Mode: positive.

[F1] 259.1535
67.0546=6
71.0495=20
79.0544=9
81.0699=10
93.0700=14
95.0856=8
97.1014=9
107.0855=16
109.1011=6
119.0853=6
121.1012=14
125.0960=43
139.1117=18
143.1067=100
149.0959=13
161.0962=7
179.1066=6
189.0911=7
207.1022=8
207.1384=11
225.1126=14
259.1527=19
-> Tentative composition C13H23O5+. It comes off at 148 s.
Peaks: m/z 67.0546 C5H7+; m/z 71.0495 C4H7O+; m/z 79.0544 C6H7+; m/z 81.0699 C6H9+; m/z 93.0700 C7H9+; m/z 95.0856 C7H11+; m/z 97.1014 C7H13+; m/z 107.0855 C8H11+; m/z 109.1011 C8H13+; m/z 119.0853 C9H11+; m/z 121.1012 C9H13+; m/z 125.0960 C8H13O+; m/z 139.1117 C9H15O+; m/z 143.1067 C8H15O2+; m/z 149.0959 C10H13O+; m/z 161.0962 C11H13O+ (C2H10O4 lost); m/z 179.1066 C11H15O2+ (C2H8O3 lost); m/z 189.0911 C12H13O2+ (CH10O3 lost); m/z 207.1022 C12H15O3+ (CH8O2 lost); m/z 225.1126 C12H17O4+ (CH6O lost); m/z 259.1527 C13H23O5+ precursor

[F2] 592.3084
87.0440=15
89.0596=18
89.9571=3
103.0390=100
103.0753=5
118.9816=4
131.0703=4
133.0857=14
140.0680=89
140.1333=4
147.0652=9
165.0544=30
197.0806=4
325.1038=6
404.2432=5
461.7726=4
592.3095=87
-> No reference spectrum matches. Formula candidates: C29H47NNaO10+ (score 0.16, explains 87%). Small ions: 103.0390 C4H7O3+, 89.0596 C4H9O2+, 87.0440 C4H7O2+. Commonly read as 89.0596 (polyethylene glycol unit), though other structures fit. It comes off at 152 s.

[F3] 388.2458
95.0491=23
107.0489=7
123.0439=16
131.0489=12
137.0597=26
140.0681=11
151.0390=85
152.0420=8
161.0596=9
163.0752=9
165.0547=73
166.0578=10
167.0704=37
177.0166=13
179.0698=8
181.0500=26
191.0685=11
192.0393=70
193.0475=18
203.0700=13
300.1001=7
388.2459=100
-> Ion C21H35NNaO4+, likely [M+Na]+ of C21H35NO4; structure open. This ion alone may not settle the call. It comes off at 161 s.
Peaks: m/z 95.0491 C6H7O+; m/z 107.0489 C7H7O+; m/z 123.0439 C7H7O2+; m/z 131.0489 C9H7O+; m/z 137.0597 C8H9O2+; m/z 140.0681 C5H11NNaO2+; m/z 151.0390 C8H7O3+; m/z 161.0596 C10H9O2+; m/z 163.0752 C10H11O2+; m/z 165.0547 C9H9O3+; m/z 167.0704 C9H11O3+; m/z 177.0166 C7H6NaO4+; m/z 179.0698 C10H11O3+; m/z 181.0500 C9H9O4+; m/z 191.0685 C9H12NaO3+; m/z 192.0393 C8H9NaO4+•; m/z 193.0475 C8H10NaO4+; m/z 203.0700 C12H11O3+; m/z 388.2459 C21H35NNaO4+ precursor

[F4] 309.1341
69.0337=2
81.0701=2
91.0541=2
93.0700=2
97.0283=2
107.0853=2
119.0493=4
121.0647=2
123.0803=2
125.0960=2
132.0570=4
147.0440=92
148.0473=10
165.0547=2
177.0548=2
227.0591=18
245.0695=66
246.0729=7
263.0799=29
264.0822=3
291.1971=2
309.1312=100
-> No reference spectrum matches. Formula candidates: C17H17N4O2+ (score 0.30, explains 79%). It comes off at 164 s.

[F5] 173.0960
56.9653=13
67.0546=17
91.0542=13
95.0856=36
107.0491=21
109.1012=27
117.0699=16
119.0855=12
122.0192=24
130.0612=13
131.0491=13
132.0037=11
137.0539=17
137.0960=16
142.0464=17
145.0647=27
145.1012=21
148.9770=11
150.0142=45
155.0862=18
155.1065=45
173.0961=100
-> Tentative composition C12H13O+. It comes off at 170 s.

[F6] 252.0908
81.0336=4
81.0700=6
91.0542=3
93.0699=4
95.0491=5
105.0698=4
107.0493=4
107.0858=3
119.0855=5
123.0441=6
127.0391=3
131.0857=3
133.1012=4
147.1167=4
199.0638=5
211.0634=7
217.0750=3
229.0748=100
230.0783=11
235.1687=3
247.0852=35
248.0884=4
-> Likely metal adduct ion. It comes off at 179 s.

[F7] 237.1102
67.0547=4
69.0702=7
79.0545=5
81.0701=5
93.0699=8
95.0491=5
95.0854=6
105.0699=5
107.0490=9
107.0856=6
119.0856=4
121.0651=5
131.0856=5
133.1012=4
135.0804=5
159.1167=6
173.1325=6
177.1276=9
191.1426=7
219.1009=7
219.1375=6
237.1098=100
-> Tentative composition C11H18NaO4+. It comes off at 182 s.
Peaks: m/z 67.0547 C5H7+; m/z 69.0702 C5H9+; m/z 79.0545 C6H7+; m/z 81.0701 C6H9+; m/z 93.0699 C7H9+; m/z 95.0491 C6H7O+; m/z 95.0854 C7H11+; m/z 105.0699 C8H9+; m/z 107.0490 C7H7O+; m/z 107.0856 C8H11+; m/z 119.0856 C9H11+; m/z 121.0651 C8H9O+; m/z 131.0856 C10H11+; m/z 133.1012 C10H13+; m/z 135.0804 C9H11O+; m/z 237.1098 C11H18NaO4+ precursor

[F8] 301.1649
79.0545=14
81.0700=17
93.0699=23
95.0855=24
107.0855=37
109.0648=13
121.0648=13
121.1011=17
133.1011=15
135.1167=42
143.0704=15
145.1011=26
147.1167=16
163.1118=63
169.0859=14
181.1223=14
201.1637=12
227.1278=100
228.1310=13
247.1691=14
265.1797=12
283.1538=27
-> Ion C15H25O6+, likely [M+H]+ of C15H24O6; structure open. It comes off at 188 s.
Peaks: m/z 79.0545 C6H7+; m/z 81.0700 C6H9+; m/z 93.0699 C7H9+; m/z 95.0855 C7H11+; m/z 107.0855 C8H11+; m/z 109.0648 C7H9O+; m/z 121.0648 C8H9O+; m/z 121.1011 C9H13+; m/z 133.1011 C10H13+; m/z 135.1167 C10H15+; m/z 143.0704 C7H11O3+; m/z 145.1011 C11H13+; m/z 147.1167 C11H15+; m/z 163.1118 C11H15O+; m/z 169.0859 C9H13O3+; m/z 181.1223 C11H17O2+; m/z 227.1278 C12H19O4+ (C3H6O2 lost); m/z 283.1538 C15H23O5+ (H2O lost)

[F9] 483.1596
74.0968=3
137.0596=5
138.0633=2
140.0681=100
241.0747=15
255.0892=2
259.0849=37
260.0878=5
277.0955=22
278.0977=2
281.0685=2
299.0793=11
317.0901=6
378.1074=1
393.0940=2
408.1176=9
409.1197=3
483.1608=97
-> The ion is C24H28NaO9+. This ion alone may not settle the call. Much of the strong signal is not assigned to this ion. It comes off at 191 s.

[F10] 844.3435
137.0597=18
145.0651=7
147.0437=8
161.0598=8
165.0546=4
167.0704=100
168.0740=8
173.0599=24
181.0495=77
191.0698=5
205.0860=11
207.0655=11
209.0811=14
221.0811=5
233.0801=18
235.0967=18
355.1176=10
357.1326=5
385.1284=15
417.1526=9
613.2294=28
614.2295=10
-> Tentative composition C42H54NO17+. This ion alone may not settle the call. It comes off at 196 s.
Peaks: m/z 137.0597 C8H9O2+; m/z 145.0651 C10H9O+; m/z 147.0437 C9H7O2+; m/z 161.0598 C10H9O2+; m/z 165.0546 C9H9O3+; m/z 167.0704 C9H11O3+; m/z 173.0599 C11H9O2+; m/z 181.0495 C9H9O4+; m/z 191.0698 C11H11O3+; m/z 205.0860 C12H13O3+; m/z 207.0655 C11H11O4+; m/z 209.0811 C11H13O4+; m/z 221.0811 C12H13O4+; m/z 233.0801 C13H13O4+; m/z 235.0967 C13H15O4+; m/z 355.1176 C20H19O6+; m/z 357.1326 C20H21O6+; m/z 385.1284 C21H21O7+; m/z 417.1526 C22H25O8+; m/z 613.2294 C32H37O12+; m/z 614.2295 C24H40NO17+

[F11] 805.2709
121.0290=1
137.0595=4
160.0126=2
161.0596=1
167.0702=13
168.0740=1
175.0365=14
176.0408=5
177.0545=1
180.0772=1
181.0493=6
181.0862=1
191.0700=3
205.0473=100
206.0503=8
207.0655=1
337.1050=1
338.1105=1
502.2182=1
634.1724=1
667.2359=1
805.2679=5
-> Ion C40H46NaO16+, likely [M+Na]+ of C40H46O16; structure open. This ion alone may not settle the call. It comes off at 204 s.
Peaks: m/z 167.0702 C9H11O3+; m/z 175.0365 C8H8NaO3+; m/z 181.0493 C9H9O4+; m/z 205.0473 C9H10NaO4+; m/z 805.2679 C40H46NaO16+ precursor

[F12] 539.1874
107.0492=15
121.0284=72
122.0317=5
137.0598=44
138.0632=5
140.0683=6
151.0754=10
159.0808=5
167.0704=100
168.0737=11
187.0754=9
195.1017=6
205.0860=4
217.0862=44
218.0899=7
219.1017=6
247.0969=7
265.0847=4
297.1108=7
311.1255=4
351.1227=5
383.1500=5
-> Tentative composition C29H31O10+. This scan alone may not settle the call. It comes off at 206 s.
Peaks: m/z 107.0492 C7H7O+; m/z 121.0284 C7H5O2+; m/z 137.0598 C8H9O2+; m/z 151.0754 C9H11O2+; m/z 159.0808 C11H11O+; m/z 167.0704 C9H11O3+; m/z 187.0754 C12H11O2+; m/z 195.1017 C11H15O3+; m/z 205.0860 C12H13O3+; m/z 217.0862 C13H13O3+; m/z 219.1017 C13H15O3+; m/z 247.0969 C14H15O4+; m/z 265.0847 C17H13O3+; m/z 297.1108 C18H17O4+; m/z 351.1227 C21H19O5+; m/z 383.1500 C22H23O6+

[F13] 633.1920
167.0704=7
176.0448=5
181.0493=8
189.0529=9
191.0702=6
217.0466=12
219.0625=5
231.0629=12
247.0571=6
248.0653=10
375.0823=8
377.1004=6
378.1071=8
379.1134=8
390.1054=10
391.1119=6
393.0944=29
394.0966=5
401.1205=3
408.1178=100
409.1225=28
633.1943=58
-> Ion C32H34NaO12+, likely [M+Na]+ of C32H34O12; structure open. This ion alone may not settle the call. It comes off at 222 s.
Peaks: m/z 167.0704 C9H11O3+; m/z 181.0493 C9H9O4+; m/z 189.0529 C9H10NaO3+; m/z 191.0702 C11H11O3+; m/z 217.0466 C10H10NaO4+; m/z 219.0625 C10H12NaO4+; m/z 231.0629 C11H12NaO4+; m/z 247.0571 C11H12NaO5+; m/z 248.0653 C11H13NaO5+•; m/z 375.0823 C20H16NaO6+; m/z 379.1134 C20H20NaO6+; m/z 633.1943 C32H34NaO12+ precursor

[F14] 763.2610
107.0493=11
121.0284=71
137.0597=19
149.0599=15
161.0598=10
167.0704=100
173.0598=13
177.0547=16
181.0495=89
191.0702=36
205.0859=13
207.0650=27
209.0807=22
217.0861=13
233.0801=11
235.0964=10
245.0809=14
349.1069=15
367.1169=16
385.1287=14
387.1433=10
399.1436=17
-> Tentative composition C40H43O15+. This ion alone may not settle the call. It comes off at 225 s.
Peaks: m/z 107.0493 C7H7O+; m/z 121.0284 C7H5O2+; m/z 137.0597 C8H9O2+; m/z 149.0599 C9H9O2+; m/z 161.0598 C10H9O2+; m/z 167.0704 C9H11O3+; m/z 173.0598 C11H9O2+; m/z 177.0547 C10H9O3+; m/z 181.0495 C9H9O4+; m/z 191.0702 C11H11O3+; m/z 205.0859 C12H13O3+; m/z 207.0650 C11H11O4+; m/z 209.0807 C11H13O4+; m/z 217.0861 C13H13O3+; m/z 233.0801 C13H13O4+; m/z 235.0964 C13H15O4+; m/z 245.0809 C14H13O4+; m/z 349.1069 C21H17O5+; m/z 367.1169 C21H19O6+; m/z 385.1287 C21H21O7+; m/z 387.1433 C21H23O7+; m/z 399.1436 C22H23O7+

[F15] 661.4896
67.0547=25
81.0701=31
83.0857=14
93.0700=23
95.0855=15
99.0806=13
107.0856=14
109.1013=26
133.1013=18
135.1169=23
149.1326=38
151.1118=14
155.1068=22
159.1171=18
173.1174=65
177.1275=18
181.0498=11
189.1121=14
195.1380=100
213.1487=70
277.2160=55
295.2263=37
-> Tentative composition C36H69O10+. It comes off at 229 s.
Peaks: m/z 67.0547 C5H7+; m/z 81.0701 C6H9+; m/z 83.0857 C6H11+; m/z 93.0700 C7H9+; m/z 95.0855 C7H11+; m/z 99.0806 C6H11O+; m/z 107.0856 C8H11+; m/z 109.1013 C8H13+; m/z 133.1013 C10H13+; m/z 135.1169 C10H15+; m/z 149.1326 C11H17+; m/z 151.1118 C10H15O+; m/z 155.1068 C9H15O2+; m/z 159.1171 C12H15+; m/z 173.1174 C9H17O3+; m/z 177.1275 C12H17O+; m/z 181.0498 C9H9O4+; m/z 189.1121 C9H17O4+; m/z 195.1380 C12H19O2+; m/z 213.1487 C12H21O3+; m/z 277.2160 C18H29O2+; m/z 295.2263 C18H31O3+

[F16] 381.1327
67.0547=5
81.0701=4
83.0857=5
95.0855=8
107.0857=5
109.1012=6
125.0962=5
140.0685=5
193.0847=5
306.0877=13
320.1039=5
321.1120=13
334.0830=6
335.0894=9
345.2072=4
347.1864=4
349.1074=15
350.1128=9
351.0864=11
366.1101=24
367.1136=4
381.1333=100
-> Ion C22H21O6+, likely [M+H]+ of C22H20O6; structure open. This scan alone may not settle the call. It comes off at 231 s.
Structure candidates for C22H20O6 [M+H]+, most likely first: O=C(CCc1ccc(O)cc1)c1c(O)cc(O)c(Cc2ccccc2O)c1O (in silico): 0.14; CC(=O)c1c(O)c(Cc2ccccc2O)c(O)c(Cc2ccccc2O)c1O: 0.03; not listed: 0.83
Peaks: m/z 67.0547 C5H7+; m/z 81.0701 C6H9+; m/z 83.0857 C6H11+; m/z 95.0855 C7H11+; m/z 107.0857 C8H11+; m/z 109.1012 C8H13+; m/z 125.0962 C8H13O+; m/z 193.0847 C11H13O3+; m/z 306.0877 C19H14O4+•; m/z 320.1039 C20H16O4+•; m/z 321.1120 C20H17O4+ (C2H4O2 lost); m/z 334.0830 C20H14O5+•; m/z 335.0894 C20H15O5+ (C2H6O lost); m/z 349.1074 C21H17O5+ (CH4O lost); m/z 350.1128 C21H18O5+•; m/z 351.0864 C20H15O6+ (C2H6 lost); m/z 366.1101 C21H18O6+•; m/z 381.1333 C22H21O6+ precursor

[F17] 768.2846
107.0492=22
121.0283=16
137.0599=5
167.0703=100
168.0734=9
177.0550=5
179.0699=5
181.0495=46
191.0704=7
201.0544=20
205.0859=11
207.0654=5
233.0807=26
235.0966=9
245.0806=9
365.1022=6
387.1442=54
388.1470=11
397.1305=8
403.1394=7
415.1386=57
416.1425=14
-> Tentative composition C39H46NO15+. It comes off at 232 s.
Peaks: m/z 107.0492 C7H7O+; m/z 121.0283 C7H5O2+; m/z 137.0599 C8H9O2+; m/z 167.0703 C9H11O3+; m/z 177.0550 C10H9O3+; m/z 179.0699 C10H11O3+; m/z 181.0495 C9H9O4+; m/z 191.0704 C11H11O3+; m/z 201.0544 C12H9O3+; m/z 205.0859 C12H13O3+; m/z 207.0654 C11H11O4+; m/z 233.0807 C13H13O4+; m/z 235.0966 C13H15O4+; m/z 245.0806 C14H13O4+; m/z 365.1022 C21H17O6+; m/z 387.1442 C21H23O7+; m/z 403.1394 C21H23O8+; m/z 415.1386 C22H23O8+

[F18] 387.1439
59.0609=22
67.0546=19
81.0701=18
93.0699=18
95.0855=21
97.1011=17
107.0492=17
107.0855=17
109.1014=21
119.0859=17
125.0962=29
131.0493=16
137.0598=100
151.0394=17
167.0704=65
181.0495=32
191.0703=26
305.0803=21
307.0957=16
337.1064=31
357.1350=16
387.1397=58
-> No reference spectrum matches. Formula candidates: C21H23O7+ (score 0.68, explains 95%). Assuming C21H23O7+: peaks explained: 357.1350 C20H21O6+, 337.1064 C20H17O5+, 307.0957 C19H15O4+, 305.0803 C19H13O4+, 191.0703 C11H11O3+, 181.0495 C9H9O4+, 167.0704 C9H11O3+, 151.0394 C8H7O3+, 137.0598 C8H9O2+, 131.0493 C9H7O+, 125.0962 C8H13O+, 119.0859 C9H11+, 109.1014 C8H13+, 107.0855 C8H11+, 107.0492 C7H7O+, 97.1011 C7H13+, 95.0855 C7H11+, 93.0699 C7H9+, 81.0701 C6H9+, 67.0546 C5H7+. Mass differences fit CH2O to 357.1350. It comes off at 233 s.

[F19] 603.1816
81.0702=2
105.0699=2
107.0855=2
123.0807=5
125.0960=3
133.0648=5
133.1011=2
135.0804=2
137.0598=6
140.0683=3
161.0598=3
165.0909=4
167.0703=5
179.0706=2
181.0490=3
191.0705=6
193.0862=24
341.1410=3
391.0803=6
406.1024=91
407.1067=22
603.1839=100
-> Ion C31H32NaO11+, likely [M+Na]+ of C31H32O11; structure open. This scan alone may not settle the call. It comes off at 234 s.
Structure candidates for C31H32O11 [M+Na]+, most likely first: COc1cc(C(=O)C(CO)Oc2c(OC)cc(C3Oc4c(OC)cc(C=CC=O)cc4C3CO)cc2OC)ccc1O (in silico): 0.13; not listed: 0.87
Peaks: m/z 123.0807 C8H11O+; m/z 133.0648 C9H9O+; m/z 137.0598 C8H9O2+; m/z 165.0909 C10H13O2+; m/z 167.0703 C9H11O3+; m/z 191.0705 C11H11O3+; m/z 193.0862 C11H13O3+; m/z 603.1839 C31H32NaO11+ precursor

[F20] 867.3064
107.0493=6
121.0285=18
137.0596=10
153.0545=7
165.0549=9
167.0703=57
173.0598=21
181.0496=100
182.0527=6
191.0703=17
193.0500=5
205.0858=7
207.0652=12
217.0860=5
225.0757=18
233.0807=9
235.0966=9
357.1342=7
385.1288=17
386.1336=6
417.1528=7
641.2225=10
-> Ion C44H51O18+, likely [M+H]+ of C44H50O18; structure open. It comes off at 235 s.
Structure candidates for C44H50O18 [M+H]+, most likely first: COc1cc(C(=O)C(CO)Oc2c(OC)cc(C3OCC4C(c5cc(OC)c(OC(CO)C(=O)c6cc(OC)c(O)c(OC)c6)c(OC)c5)OCC34)cc2OC)cc(OC)c1O (in silico): 0.13; not listed: 0.87
Peaks: m/z 107.0493 C7H7O+; m/z 121.0285 C7H5O2+; m/z 137.0596 C8H9O2+; m/z 153.0545 C8H9O3+; m/z 165.0549 C9H9O3+; m/z 167.0703 C9H11O3+; m/z 173.0598 C11H9O2+; m/z 181.0496 C9H9O4+; m/z 191.0703 C11H11O3+; m/z 193.0500 C10H9O4+; m/z 205.0858 C12H13O3+; m/z 207.0652 C11H11O4+; m/z 217.0860 C13H13O3+; m/z 225.0757 C11H13O5+; m/z 233.0807 C13H13O4+; m/z 235.0966 C13H15O4+; m/z 357.1342 C20H21O6+; m/z 385.1288 C21H21O7+; m/z 417.1528 C22H25O8+; m/z 641.2225 C33H37O13+

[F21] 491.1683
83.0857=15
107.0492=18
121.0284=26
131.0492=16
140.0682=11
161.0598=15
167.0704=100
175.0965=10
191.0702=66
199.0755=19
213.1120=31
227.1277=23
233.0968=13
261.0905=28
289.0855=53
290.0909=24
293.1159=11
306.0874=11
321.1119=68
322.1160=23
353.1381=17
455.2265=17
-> Ion C28H27O8+, likely [M+H]+ of C28H26O8; structure open. It comes off at 239 s.
Peaks: m/z 83.0857 C6H11+; m/z 107.0492 C7H7O+; m/z 121.0284 C7H5O2+; m/z 131.0492 C9H7O+; m/z 161.0598 C10H9O2+; m/z 167.0704 C9H11O3+; m/z 175.0965 C8H15O4+; m/z 191.0702 C11H11O3+; m/z 199.0755 C13H11O2+; m/z 213.1120 C11H17O4+; m/z 227.1277 C12H19O4+; m/z 233.0968 C17H13O+; m/z 261.0905 C18H13O2+; m/z 289.0855 C19H13O3+; m/z 293.1159 C19H17O3+; m/z 306.0874 C19H14O4+•; m/z 321.1119 C20H17O4+; m/z 353.1381 C21H21O5+

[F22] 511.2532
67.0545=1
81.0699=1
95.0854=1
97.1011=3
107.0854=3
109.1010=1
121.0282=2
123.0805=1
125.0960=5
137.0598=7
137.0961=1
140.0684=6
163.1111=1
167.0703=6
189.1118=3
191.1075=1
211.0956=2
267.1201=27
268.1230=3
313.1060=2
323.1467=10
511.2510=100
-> Tentative composition C24H40NaO10+. It comes off at 242 s.
Peaks: m/z 67.0545 C5H7+; m/z 81.0699 C6H9+; m/z 95.0854 C7H11+; m/z 97.1011 C7H13+; m/z 107.0854 C8H11+; m/z 109.1010 C8H13+; m/z 121.0282 C7H5O2+; m/z 123.0805 C8H11O+; m/z 125.0960 C8H13O+; m/z 137.0598 C8H9O2+; m/z 137.0961 C9H13O+; m/z 163.1111 C11H15O+; m/z 167.0703 C9H11O3+; m/z 189.1118 C9H17O4+; m/z 191.1075 C12H15O2+; m/z 267.1201 C12H20NaO5+; m/z 511.2510 C24H40NaO10+ precursor

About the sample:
Organism: Mus musculus
MS platform: Q Exactive
Study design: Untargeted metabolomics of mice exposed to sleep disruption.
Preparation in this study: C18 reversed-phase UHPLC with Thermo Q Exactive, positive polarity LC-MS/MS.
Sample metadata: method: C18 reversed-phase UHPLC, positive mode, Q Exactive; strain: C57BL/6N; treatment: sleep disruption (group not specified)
Title: ONR MouseStudy
